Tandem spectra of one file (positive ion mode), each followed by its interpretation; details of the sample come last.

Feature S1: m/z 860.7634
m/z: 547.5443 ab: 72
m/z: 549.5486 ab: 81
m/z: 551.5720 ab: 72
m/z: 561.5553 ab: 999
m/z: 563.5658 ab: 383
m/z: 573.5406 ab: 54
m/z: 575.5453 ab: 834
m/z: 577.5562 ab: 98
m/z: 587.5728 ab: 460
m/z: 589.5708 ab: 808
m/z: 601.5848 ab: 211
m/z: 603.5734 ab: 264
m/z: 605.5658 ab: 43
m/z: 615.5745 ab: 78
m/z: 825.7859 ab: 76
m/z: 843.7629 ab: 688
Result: Best ion formula, uncertain: C54H102NO6+. Elutes at 70.3 min.

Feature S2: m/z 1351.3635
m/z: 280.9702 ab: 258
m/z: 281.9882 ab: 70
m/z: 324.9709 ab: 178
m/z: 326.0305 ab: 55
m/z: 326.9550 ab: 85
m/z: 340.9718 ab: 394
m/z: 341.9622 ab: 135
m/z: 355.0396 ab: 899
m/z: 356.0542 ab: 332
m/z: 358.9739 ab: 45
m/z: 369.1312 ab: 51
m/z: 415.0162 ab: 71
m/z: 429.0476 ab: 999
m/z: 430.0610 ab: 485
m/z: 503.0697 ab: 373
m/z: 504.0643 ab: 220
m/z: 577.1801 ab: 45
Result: Reads as siloxane background ion. This scan alone may not settle the call. Elutes at 70.3 min.

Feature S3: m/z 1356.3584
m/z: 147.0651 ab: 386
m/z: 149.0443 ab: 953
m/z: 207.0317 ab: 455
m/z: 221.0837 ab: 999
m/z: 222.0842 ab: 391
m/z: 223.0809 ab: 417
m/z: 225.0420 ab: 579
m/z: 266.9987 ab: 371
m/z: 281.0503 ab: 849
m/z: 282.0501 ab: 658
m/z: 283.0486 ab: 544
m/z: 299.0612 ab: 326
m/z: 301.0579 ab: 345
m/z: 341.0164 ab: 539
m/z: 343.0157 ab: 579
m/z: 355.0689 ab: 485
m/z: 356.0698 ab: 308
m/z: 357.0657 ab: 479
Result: Fragments with one fitting formula: 149.0443 C5H9O5+, 147.0651 C6H11O4+. Formula: undetermined. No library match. Elutes at 70.4 min.

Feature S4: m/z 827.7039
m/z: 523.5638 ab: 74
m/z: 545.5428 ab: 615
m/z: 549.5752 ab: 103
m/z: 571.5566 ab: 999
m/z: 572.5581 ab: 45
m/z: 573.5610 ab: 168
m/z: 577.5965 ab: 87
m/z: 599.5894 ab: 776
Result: Ion formula C51H96NaO6+; adduct and structure open. This scan alone may not settle the call. Elutes at 70.5 min.

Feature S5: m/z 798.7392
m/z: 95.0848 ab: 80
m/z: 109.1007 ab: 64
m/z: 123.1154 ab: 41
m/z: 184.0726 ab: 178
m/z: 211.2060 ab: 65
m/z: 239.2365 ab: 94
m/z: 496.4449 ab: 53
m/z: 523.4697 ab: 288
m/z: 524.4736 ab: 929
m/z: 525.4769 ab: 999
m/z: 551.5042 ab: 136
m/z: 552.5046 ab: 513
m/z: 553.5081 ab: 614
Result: Best ion formula, uncertain: C49H98NO6+. What was isolated is the M+2 isotope of that ion. Elutes at 70.5 min.

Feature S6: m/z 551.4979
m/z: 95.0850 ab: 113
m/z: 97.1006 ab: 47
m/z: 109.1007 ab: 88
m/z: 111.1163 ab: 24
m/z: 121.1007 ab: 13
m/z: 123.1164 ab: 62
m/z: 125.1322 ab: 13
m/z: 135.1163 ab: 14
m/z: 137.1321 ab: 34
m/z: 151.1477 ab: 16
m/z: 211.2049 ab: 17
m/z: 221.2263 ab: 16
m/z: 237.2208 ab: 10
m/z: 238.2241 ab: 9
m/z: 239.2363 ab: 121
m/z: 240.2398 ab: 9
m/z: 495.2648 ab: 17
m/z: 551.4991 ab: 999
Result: Fragments with one fitting formula: 151.1477 C11H19+, 137.1321 C10H17+, 135.1163 C10H15+, 125.1322 C9H17+, 123.1164 C9H15+, 121.1007 C9H13+, 111.1163 C8H15+, 109.1007 C8H13+, 97.1006 C7H13+, 95.0850 C7H11+. Formula candidates: C35H67O4+ (score 0.41, explains 84%). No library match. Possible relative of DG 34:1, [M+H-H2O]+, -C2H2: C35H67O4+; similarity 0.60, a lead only. Elutes at 70.6 min.

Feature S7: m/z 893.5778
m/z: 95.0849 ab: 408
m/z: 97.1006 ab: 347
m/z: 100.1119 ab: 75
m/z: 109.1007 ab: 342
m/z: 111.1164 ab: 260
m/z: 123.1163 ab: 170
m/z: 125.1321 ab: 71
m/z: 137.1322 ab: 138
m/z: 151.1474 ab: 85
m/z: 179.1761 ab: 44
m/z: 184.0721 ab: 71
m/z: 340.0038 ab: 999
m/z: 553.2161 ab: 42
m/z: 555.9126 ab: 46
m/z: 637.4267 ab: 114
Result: Fragments with one fitting formula: 151.1474 C11H19+, 137.1322 C10H17+, 125.1321 C9H17+, 123.1163 C9H15+, 111.1164 C8H15+, 109.1007 C8H13+, 100.1119 C6H14N+, 97.1006 C7H13+, 95.0849 C7H11+. Formula: undetermined. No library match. Elutes at 70.7 min.

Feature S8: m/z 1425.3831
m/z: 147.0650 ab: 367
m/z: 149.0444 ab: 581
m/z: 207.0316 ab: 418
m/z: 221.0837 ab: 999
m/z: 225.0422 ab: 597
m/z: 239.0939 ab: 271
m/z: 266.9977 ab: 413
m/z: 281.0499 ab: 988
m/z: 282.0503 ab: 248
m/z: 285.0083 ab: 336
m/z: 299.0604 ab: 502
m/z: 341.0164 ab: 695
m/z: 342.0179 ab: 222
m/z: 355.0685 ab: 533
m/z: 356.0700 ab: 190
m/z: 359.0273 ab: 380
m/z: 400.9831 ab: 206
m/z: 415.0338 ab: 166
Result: Fragments with one fitting formula: 149.0444 C5H9O5+, 147.0650 C6H11O4+. Formula: undetermined. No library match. Elutes at 70.8 min.

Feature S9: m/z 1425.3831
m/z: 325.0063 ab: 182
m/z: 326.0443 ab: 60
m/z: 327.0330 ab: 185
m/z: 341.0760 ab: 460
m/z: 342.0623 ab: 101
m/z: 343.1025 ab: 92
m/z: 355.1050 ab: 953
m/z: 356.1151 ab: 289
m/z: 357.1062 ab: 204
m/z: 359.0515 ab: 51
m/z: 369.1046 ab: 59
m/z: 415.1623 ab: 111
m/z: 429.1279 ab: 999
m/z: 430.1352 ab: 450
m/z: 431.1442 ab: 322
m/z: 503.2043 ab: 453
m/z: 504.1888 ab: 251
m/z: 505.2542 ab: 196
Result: Reads as siloxane background ion. This scan alone may not settle the call. Elutes at 70.8 min.

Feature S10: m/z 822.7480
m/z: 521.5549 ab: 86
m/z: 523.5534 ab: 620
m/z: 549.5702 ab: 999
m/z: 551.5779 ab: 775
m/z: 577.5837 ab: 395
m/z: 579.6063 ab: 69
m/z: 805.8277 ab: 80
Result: Best ion formula, uncertain: C51H100NO6+. This scan alone may not settle the call. Elutes at 70.8 min.

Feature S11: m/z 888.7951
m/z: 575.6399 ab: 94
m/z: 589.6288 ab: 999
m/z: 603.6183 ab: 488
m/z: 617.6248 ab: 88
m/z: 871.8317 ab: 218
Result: Best ion formula, uncertain: C56H106NO6+. Elutes at 70.9 min.

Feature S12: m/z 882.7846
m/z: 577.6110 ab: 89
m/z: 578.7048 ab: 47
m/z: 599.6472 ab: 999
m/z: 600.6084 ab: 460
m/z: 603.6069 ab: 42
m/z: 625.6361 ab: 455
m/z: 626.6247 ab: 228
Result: Best ion formula, uncertain: C57H104NO5+. Elutes at 71.2 min.
Fragment ions: m/z 599.6472 C43H83+; m/z 600.6084 C41H78NO+; m/z 603.6069 C41H79O2+

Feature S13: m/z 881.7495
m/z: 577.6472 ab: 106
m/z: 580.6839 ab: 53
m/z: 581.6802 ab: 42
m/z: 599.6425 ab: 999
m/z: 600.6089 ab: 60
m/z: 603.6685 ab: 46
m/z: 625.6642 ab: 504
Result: C55H102NaO6+; most likely C55H102O6 as [M+Na]+. No structure assigned. Likely class: Glycerolipids. This scan alone may not settle the call. Elutes at 71.3 min.
Fragment ions: m/z 625.6642 C45H85+

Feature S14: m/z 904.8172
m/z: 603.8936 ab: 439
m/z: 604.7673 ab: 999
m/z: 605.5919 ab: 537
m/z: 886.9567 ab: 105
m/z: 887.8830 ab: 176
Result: Best ion formula, uncertain: C57H108NO6+. What was isolated is the M+2 isotope of that ion. Elutes at 71.3 min.

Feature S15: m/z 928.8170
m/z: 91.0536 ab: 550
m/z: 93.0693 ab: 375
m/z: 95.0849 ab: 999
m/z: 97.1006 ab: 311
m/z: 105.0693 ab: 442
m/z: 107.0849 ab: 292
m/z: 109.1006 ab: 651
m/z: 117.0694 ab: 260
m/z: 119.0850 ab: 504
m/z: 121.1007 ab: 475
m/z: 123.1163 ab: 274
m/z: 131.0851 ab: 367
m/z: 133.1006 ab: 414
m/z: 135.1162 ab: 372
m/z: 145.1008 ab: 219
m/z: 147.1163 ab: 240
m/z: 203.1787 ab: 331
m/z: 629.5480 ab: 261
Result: Best ion formula, uncertain: C59H108NO6+. Elutes at 71.3 min.

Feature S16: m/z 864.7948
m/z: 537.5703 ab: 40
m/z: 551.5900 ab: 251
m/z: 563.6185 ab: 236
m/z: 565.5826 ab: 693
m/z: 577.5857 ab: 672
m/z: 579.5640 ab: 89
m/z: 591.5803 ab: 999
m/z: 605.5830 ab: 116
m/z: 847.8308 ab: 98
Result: Best ion formula, uncertain: C54H106NO6+. This scan alone may not settle the call. Elutes at 71.6 min.

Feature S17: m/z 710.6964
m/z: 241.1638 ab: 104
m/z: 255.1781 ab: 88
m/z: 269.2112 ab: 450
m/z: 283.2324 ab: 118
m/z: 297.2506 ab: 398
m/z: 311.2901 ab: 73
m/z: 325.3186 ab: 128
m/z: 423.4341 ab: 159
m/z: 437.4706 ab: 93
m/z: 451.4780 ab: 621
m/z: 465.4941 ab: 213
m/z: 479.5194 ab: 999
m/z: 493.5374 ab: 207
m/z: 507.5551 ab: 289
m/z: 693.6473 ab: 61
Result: Best ion formula, uncertain: C45H92NO4+. Elutes at 71.6 min.

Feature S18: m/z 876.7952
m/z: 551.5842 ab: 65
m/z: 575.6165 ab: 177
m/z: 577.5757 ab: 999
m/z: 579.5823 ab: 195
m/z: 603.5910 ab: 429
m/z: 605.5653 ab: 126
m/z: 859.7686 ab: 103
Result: Ion formula C55H106NO6+; adduct and structure open. Likely class: Glycerolipids. This scan alone may not settle the call. Elutes at 71.6 min.

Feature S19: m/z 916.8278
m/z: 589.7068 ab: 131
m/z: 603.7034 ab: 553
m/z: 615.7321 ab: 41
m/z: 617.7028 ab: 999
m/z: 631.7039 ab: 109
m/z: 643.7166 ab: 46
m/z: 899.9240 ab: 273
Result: Best ion formula, uncertain: C58H110NO6+. This scan alone may not settle the call. Elutes at 71.7 min.

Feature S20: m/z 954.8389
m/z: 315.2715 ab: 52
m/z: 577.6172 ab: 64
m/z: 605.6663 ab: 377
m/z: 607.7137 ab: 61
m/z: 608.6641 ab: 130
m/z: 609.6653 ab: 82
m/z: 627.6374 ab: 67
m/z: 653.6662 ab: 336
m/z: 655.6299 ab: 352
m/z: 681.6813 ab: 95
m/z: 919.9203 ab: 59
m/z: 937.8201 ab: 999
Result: Best ion formula, uncertain: C61H112NO6+. This scan alone may not settle the call. Elutes at 71.7 min.
Fragment ions: m/z 937.8201 C61H109O6+ (NH3 lost)

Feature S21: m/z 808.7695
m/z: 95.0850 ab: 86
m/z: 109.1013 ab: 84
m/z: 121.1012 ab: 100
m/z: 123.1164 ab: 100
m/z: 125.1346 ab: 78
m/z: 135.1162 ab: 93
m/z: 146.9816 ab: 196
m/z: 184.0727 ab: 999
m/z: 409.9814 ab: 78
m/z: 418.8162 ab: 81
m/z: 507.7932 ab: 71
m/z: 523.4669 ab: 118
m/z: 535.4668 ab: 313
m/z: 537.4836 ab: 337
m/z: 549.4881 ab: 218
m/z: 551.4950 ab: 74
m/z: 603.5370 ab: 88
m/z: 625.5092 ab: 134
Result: Fragments with one fitting formula: 135.1162 C10H15+, 123.1164 C9H15+, 121.1012 C9H13+, 109.1013 C8H13+, 95.0850 C7H11+. Formula: undetermined. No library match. Elutes at 71.7 min.

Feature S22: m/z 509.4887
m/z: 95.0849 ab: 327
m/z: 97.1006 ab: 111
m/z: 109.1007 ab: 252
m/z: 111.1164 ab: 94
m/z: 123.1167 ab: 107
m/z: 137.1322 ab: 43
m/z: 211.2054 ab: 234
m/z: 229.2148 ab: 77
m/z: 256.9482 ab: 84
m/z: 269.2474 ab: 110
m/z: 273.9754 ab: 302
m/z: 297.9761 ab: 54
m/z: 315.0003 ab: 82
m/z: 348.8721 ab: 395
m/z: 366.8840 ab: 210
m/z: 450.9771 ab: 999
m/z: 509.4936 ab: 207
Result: Best ion formula, uncertain: C33H65O3+. This scan alone may not settle the call. Some main peaks are unassigned, so the spectrum may be mixed. Elutes at 71.8 min.

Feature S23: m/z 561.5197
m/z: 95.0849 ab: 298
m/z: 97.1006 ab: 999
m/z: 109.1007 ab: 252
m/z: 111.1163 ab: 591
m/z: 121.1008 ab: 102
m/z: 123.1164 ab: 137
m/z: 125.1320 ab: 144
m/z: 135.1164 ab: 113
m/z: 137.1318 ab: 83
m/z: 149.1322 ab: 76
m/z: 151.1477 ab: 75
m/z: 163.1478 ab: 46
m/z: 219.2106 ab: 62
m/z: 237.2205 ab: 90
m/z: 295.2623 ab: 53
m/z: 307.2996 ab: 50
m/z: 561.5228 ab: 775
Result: Formula candidates: C37H69O3+ (score 0.85, explains 100%). If C37H69O3+: fragment formulas: 307.2996 C21H39O+, 295.2623 C19H35O2+, 237.2205 C16H29O+, 219.2106 C16H27+, 163.1478 C12H19+, 151.1477 C11H19+, 149.1322 C11H17+, 137.1318 C10H17+, 135.1164 C10H15+, 125.1320 C9H17+, 123.1164 C9H15+, 121.1008 C9H13+, 111.1163 C8H15+, 109.1007 C8H13+, 97.1006 C7H13+, 95.0849 C7H11+. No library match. Elutes at 71.8 min.

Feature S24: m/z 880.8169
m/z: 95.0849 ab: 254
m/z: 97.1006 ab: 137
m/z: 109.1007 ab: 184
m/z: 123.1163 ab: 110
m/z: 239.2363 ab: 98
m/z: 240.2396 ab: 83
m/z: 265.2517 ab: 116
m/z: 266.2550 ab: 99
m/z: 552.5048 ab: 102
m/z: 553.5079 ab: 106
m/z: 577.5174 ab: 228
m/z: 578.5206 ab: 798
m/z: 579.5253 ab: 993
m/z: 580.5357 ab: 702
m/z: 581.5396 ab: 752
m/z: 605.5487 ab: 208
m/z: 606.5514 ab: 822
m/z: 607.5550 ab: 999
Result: Best ion formula, uncertain: C55H108NO6+. What was isolated is the M+2 isotope of that ion. Elutes at 71.9 min.

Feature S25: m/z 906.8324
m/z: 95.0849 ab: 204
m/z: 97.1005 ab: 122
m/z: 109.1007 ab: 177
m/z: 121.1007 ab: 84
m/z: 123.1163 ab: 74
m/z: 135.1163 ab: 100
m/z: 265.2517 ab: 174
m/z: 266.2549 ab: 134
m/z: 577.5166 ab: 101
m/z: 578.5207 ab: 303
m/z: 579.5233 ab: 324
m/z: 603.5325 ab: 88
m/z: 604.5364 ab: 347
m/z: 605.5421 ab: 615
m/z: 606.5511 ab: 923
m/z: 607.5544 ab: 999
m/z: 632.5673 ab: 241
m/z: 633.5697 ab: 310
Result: Ion formula C57H110NO6+; adduct and structure open. What was isolated is the M+2 isotope of that ion. Elutes at 71.9 min.

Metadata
Species: Homo sapiens
Acquired on: LTQ Orbitrap Velos
Preparation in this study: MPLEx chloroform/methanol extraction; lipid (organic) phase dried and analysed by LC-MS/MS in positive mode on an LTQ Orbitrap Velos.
Run details: material: Calu-3 2B4 cells; treatment: MERS-CoV delta4b mutant infection; time: 7 hours; method: lipidomics, positive mode
Study: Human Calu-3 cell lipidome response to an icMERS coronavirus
